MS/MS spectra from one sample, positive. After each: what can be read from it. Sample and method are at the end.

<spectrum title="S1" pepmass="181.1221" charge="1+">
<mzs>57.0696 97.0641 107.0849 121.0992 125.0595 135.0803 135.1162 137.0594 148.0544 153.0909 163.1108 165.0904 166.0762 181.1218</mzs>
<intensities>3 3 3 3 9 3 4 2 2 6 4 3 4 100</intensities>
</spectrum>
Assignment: Likely formula C11H16O2 ([M+H]+, ion C11H17O2+). Observed at 968 s.
Assigned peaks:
- m/z 57.0696 C4H9+
- m/z 97.0641 C6H9O+ loss of C5H8O
- m/z 107.0849 C8H11+ loss of C3H6O2
- m/z 125.0595 C7H9O2+ loss of C4H8
- m/z 135.0803 C9H11O+ loss of C2H6O
- m/z 135.1162 C10H15+ loss of CH2O2
- m/z 137.0594 C8H9O2+ loss of C3H8
- m/z 153.0909 C9H13O2+ loss of C2H4
- m/z 163.1108 C11H15O+ loss of H2O
- m/z 165.0904 C10H13O2+ loss of CH4
- m/z 181.1218 C11H17O2+ (precursor)

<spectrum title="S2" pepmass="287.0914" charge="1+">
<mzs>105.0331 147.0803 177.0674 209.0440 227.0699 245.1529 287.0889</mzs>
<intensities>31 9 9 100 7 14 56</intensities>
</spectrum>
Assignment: Losses from the precursor: C6H6 to 209.0440. Candidate ion formulas, none certain: C16H15O5+, score 0.72. Top candidate: [M+H]+ of C16H14O5. Assuming C16H15O5+: fragment formulas: 227.0699 C14H11O3+, 209.0440 C10H9O5+, 147.0803 C10H11O+, 105.0331 C7H5O+. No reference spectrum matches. Observed at 971 s.

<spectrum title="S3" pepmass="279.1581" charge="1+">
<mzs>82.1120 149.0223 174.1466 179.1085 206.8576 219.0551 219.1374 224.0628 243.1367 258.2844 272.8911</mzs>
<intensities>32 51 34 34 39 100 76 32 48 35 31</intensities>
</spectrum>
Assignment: Best ion formula, uncertain: C16H23O4+. Observed at 982 s.

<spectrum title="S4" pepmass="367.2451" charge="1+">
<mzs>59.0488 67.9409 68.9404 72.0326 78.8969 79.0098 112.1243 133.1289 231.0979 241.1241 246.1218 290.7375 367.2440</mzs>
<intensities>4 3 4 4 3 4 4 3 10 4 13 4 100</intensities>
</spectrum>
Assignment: Best ion formula, uncertain: C19H36NaO5+. This ion alone may not settle the call. Observed at 984 s.

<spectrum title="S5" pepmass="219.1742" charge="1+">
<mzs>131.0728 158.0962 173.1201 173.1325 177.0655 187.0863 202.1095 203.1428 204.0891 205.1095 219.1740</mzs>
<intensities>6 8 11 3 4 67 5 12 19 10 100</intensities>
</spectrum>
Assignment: Best ion formula, uncertain: C15H23O+. Observed at 991 s.

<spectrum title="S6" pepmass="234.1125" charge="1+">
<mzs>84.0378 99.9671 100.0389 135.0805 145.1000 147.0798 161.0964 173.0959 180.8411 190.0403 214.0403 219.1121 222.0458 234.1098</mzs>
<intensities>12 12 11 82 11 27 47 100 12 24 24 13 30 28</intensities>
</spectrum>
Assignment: Best ion formula, uncertain: C13H16NO3+. This spectrum alone may not be enough to confirm it. Observed at 1030 s.
Assigned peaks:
- m/z 100.0389 C4H6NO2+
- m/z 135.0805 C9H11O+ loss of C4H5NO2
- m/z 145.1000 C11H13+ loss of C2H3NO3
- m/z 147.0798 C10H11O+ loss of C3H5NO2
- m/z 161.0964 C11H13O+ loss of C2H3NO2
- m/z 173.0959 C12H13O+ loss of CH3NO2
- m/z 234.1098 C13H16NO3+ (precursor)

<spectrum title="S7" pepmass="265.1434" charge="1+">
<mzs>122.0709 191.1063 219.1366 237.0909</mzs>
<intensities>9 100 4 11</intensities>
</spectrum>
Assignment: Candidate ion formulas, none certain: C15H21O4+, score 0.56. Assuming C15H21O4+: fragments: 219.1366 C14H19O2+, 191.1063 C12H15O2+. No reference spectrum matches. Observed at 1033 s.

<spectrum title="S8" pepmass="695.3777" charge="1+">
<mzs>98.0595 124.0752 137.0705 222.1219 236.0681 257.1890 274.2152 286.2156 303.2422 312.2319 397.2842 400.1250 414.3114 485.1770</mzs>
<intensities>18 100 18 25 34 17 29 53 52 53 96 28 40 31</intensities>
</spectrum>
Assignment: Fragments with one fitting formula: 137.0705 C7H9N2O+, 124.0752 C7H10NO+, 98.0595 C5H8NO+. No formula scored well. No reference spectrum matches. Observed at 1035 s.

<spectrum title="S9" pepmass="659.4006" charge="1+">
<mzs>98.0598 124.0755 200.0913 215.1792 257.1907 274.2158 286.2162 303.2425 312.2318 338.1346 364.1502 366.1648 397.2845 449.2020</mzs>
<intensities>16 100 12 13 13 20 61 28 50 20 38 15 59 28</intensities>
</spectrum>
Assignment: Fragments with one fitting formula: 124.0755 C7H10NO+, 98.0598 C5H8NO+. Candidate ion formulas, none certain: C35H55N4O8+, score 0.09. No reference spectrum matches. Observed at 1039 s.

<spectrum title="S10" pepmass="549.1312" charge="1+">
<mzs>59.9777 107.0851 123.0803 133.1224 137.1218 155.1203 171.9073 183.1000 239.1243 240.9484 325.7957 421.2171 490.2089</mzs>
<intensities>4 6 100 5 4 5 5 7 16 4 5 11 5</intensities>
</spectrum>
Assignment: Fragments with one fitting formula: 123.0803 C8H11O+, 107.0851 C8H11+. No formula scored well. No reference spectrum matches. Observed at 1041 s.

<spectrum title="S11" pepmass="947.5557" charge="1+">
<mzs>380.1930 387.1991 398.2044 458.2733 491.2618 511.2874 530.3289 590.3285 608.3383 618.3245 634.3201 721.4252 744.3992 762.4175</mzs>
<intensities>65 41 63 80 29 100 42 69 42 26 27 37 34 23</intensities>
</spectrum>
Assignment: Best ion formula, uncertain: C48H76N8NaO10+. Observed at 1100 s.

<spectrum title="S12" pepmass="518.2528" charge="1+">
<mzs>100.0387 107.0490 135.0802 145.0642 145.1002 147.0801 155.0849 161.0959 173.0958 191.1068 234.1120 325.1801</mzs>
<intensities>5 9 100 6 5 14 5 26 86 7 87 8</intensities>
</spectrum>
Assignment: Best ion formula, uncertain: C31H36NO6+. Observed at 1104 s.
Ranked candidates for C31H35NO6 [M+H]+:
- C=CCc1ccccc1OCC(O)COc1ccc(C(C)(C)c2ccc(OCC3CNC(=O)O3)cc2)cc1 (in silico) (13%)
- other (87%)
Assigned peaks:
- m/z 100.0387 C4H6NO2+
- m/z 107.0490 C7H7O+
- m/z 135.0802 C9H11O+
- m/z 145.0642 C10H9O+
- m/z 145.1002 C11H13+
- m/z 147.0801 C10H11O+
- m/z 155.0849 C12H11+
- m/z 161.0959 C11H13O+
- m/z 173.0958 C12H13O+
- m/z 191.1068 C12H15O2+
- m/z 234.1120 C13H16NO3+
- m/z 325.1801 C21H25O3+

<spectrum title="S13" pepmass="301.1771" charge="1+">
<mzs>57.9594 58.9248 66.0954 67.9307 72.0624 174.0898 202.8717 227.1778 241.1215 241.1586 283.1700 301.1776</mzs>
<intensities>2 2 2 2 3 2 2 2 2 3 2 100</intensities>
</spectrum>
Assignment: Ion formula C17H26NaO3+; adduct and structure open. This ion alone may not settle the call. Observed at 1107 s.

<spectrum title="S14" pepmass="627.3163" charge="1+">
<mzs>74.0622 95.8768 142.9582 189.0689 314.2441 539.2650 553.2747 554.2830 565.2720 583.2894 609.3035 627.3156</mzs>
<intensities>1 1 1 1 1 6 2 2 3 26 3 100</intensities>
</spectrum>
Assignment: [M+H]+ of C36H42N4O6; best candidate, uncertain: COC(=O)CCC1=C(C)c2cc3[nH]c(cc4[nH]c(cc5nc(cc1n2)C(CCC(=O)OC)=C5C)c(C(C)O)c4C)c(C(C)O)c3C. Observed at 1115 s.
Assigned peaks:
- m/z 189.0689 C15H9+
- m/z 539.2650 C32H35N4O4+ loss of C4H8O2
- m/z 583.2894 C34H39N4O5+ loss of C2H4O
- m/z 609.3035 C36H41N4O5+ loss of H2O
- m/z 627.3156 C36H43N4O6+ (precursor)

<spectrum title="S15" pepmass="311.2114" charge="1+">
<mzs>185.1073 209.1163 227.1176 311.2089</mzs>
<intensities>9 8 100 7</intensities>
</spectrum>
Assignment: Candidate ion formulas, none certain: C20H27N2O+, score 0.66. Top candidate: [M+H]+ of C20H26N2O. Assuming C20H27N2O+: fragment formulas: 227.1176 C14H15N2O+, 185.1073 C12H13N2+. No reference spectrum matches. Observed at 1118 s.

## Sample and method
Source given for the study: environmental samples
MS platform: Q Exactive
Preparation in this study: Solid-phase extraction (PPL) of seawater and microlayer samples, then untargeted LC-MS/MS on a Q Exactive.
Setting: seaspray mesocosm
Material: sea surface microlayer
Extract: solid-phase extraction (PPL)
Dataset: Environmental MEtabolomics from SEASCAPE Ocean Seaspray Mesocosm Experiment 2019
